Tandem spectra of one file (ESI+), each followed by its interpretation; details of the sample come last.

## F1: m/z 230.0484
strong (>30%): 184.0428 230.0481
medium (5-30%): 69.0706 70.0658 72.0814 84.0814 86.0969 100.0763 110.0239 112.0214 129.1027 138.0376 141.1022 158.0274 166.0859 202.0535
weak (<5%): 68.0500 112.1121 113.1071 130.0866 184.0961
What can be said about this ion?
Likely formula C9H11NO4S ([M+H]+, ion C9H12NO4S+). Likely class: Carboxylic acids and derivatives. A better scan would help confirm this. Estimated probability 0.72. Eluted at 0.6 min.
Possible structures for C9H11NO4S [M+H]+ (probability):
- 0.06 CC1=C(C)C(=O)N(C(CS)C(=O)O)C1=O (in silico)
- 0.04 CC1=C(O)C(=O)C2(C)SCC(C(=O)O)N12
- 0.90 not listed
Annotated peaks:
- 230.0481: C9H12NO4S+ precursor
- 202.0535: C8H12NO3S+ (CO lost)
- 184.0428: C8H10NO2S+ (CH2O2 lost)
- 166.0859: C9H12NO2+ (O2S lost)
- 158.0274: C6H8NO2S+ (C3H4O2 lost)
- 138.0376: C7H8NS+ (C2H4O4 lost)
- 130.0866: C6H12NO2+ (C3O2S lost)
- 112.0214: C5H6NS+
- 110.0239: C5H4NO2+
- 100.0763: C5H10NO+
- 84.0814: C5H10N+
- 70.0658: C4H8N+
- 69.0706: C5H9+
- 68.0500: C4H6N+

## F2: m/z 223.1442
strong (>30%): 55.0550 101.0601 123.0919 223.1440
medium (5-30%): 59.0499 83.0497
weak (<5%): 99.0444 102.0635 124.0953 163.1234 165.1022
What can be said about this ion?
Best ion formula, uncertain: C12H19N2O2+. Estimated probability 0.84. Eluted at 0.5 min.
Annotated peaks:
- 223.1440: C12H19N2O2+ precursor
- 165.1022: C9H13N2O+ (C3H6O lost)
- 123.0919: C7H11N2+
- 101.0601: C5H9O2+
- 83.0497: C5H7O+
- 59.0499: C3H7O+
- 55.0550: C4H7+

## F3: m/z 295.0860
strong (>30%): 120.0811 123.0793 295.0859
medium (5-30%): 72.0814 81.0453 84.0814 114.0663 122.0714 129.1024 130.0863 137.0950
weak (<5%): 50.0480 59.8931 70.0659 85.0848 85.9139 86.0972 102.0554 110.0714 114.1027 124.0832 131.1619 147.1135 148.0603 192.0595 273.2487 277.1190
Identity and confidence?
Likely formula C12H14N4O3S ([M+H]+, ion C12H15N4O3S+). Estimated probability 0.71. Eluted at 0.5 min.
Possible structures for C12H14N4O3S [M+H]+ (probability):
- 0.13 Cc1ncc(Cn2c(C)c(CC(=O)O)sc2=O)c(N)n1 (in silico)
- 0.87 not listed
Annotated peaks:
- 295.0859: C12H15N4O3S+ precursor
- 137.0950: C7H11N3+•
- 130.0863: C6H12NO2+
- 123.0793: C6H9N3+•
- 122.0714: C6H8N3+
- 120.0811: C8H10N+
- 114.0663: C4H8N3O+
- 102.0554: C4H8NO2+
- 84.0814: C5H10N+
- 81.0453: C4H5N2+
- 72.0814: C4H10N+

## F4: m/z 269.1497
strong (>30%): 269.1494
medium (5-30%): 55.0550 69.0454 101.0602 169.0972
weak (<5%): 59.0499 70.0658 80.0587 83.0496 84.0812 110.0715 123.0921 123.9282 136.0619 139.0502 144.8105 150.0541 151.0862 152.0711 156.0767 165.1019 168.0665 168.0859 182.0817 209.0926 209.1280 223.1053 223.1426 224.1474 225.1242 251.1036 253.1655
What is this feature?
Best ion formula, uncertain: C13H21N2O4+. This ion alone may not settle the call. Estimated probability 0.81. Eluted at 0.5 min.
Annotated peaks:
- 269.1494: C13H21N2O4+ precursor
- 209.1280: C11H17N2O2+ (C2H4O2 lost)
- 169.0972: C8H13N2O2+
- 168.0665: C8H10NO3+
- 152.0711: C8H10NO2+
- 151.0862: C8H11N2O+
- 139.0502: C6H7N2O2+
- 123.0921: C7H11N2+
- 101.0602: C5H9O2+
- 84.0812: C5H10N+
- 83.0496: C5H7O+
- 70.0658: C4H8N+
- 69.0454: C3H5N2+
- 59.0499: C3H7O+
- 55.0550: C4H7+

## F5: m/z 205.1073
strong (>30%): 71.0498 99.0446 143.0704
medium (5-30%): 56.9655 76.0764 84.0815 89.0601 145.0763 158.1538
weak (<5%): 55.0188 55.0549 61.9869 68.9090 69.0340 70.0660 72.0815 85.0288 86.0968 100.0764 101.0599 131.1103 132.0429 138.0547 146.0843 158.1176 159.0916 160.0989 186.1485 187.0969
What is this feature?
[M+H]+ of C9H16O5; best candidate, uncertain: 2-(2-hydroxyethoxy)ethyl 4-oxopentanoate, CC(=O)CCC(=O)OCCOCCO. Estimated probability 0.63. Eluted at 0.5 min.
Possible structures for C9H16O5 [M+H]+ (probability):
- 0.63 2-(2-hydroxyethoxy)ethyl 4-oxopentanoate, CC(=O)CCC(=O)OCCOCCO
- 0.37 not listed
Annotated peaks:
- 187.0969: C9H15O4+ (H2O lost)
- 143.0704: C7H11O3+ (C2H6O2 lost)
- 99.0446: C5H7O2+
- 89.0601: C4H9O2+
- 71.0498: C4H7O+

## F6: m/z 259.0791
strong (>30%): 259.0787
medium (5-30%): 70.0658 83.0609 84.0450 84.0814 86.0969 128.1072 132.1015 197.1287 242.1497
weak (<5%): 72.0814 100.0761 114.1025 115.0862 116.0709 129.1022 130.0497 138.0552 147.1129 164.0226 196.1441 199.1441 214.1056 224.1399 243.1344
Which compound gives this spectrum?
Fragments with one fitting formula: 138.0552 C7H8NO2+, 130.0497 C5H8NO3+, 116.0709 C5H10NO2+, 100.0761 C5H10NO+, 84.0814 C5H10N+, 84.0450 C4H6NO+, 83.0609 C4H7N2+, 72.0814 C4H10N+, 70.0658 C4H8N+. Possible markers: 84.0814 (lysine or pipecolate immonium), 84.0450 (glutamate or glutamine fragment), 70.0658 (proline immonium). Eluted at 0.6 min.

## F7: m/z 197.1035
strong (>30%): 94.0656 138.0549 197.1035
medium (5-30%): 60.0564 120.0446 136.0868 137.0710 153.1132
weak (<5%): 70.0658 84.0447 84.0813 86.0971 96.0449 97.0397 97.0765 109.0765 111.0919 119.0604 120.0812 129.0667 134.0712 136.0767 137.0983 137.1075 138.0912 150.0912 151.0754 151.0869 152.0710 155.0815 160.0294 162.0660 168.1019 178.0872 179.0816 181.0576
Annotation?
Best ion formula, uncertain: C8H13N4O2+. Estimated probability 0.75. Eluted at 0.5 min.
Annotated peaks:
- 197.1035: C8H13N4O2+ precursor
- 162.0660: C8H8N3O+ (H2O + NH3 lost)
- 155.0815: C7H11N2O2+ (CH2N2 lost)
- 153.1132: C7H13N4+ (CO2 lost)
- 138.0549: C7H8NO2+ (CH5N3 lost)
- 137.0710: C7H9N2O+ (CH4N2O lost)
- 136.0868: C7H10N3+ (CH3NO2 lost)
- 134.0712: C7H8N3+ (CH5NO2 lost)
- 120.0446: C7H6NO+ (CH7N3O lost)
- 119.0604: C7H7N2+ (CH6N2O2 lost)
- 111.0919: C6H11N2+ (C2H2N2O2 lost)
- 109.0765: C6H9N2+ (C2H4N2O2 lost)
- 96.0449: C5H6NO+
- 94.0656: C6H8N+
- 86.0971: C5H12N+
- 84.0813: C5H10N+
- 84.0447: C4H6NO+
- 70.0658: C4H8N+

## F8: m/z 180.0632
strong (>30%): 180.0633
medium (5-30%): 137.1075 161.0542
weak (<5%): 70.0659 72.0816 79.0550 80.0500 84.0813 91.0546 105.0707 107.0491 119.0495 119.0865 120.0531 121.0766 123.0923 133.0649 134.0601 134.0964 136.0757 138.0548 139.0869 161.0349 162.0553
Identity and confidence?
Ion formula C7H11NNaO3+; adduct and structure open. This ion alone may not settle the call. Eluted at 0.5 min.

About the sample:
Source: Rattus norvegicus
Instrument: Q Exactive
Strain: Sprague Dawley
Extract: methanol-water methanol-water (1:1)
Treatment: prebiotic diet (GOS and polydextrose)
Method: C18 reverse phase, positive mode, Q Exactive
Time: time point 3
Latitude and longitude as deposited: 42.06 N, 87.67 W
Sleep: ad libitum
Material: feces
Title: ONR Primary - Stool and Plasma
